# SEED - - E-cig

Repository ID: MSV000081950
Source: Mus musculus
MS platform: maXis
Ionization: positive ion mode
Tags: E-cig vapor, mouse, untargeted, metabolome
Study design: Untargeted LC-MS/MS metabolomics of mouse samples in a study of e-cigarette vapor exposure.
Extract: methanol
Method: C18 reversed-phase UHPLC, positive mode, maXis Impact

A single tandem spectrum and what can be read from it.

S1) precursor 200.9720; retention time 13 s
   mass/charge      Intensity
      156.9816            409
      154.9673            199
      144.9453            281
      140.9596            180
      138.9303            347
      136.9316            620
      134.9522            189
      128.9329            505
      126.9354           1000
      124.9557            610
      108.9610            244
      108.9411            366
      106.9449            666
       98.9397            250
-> Likely inorganic or metal-containing ion.
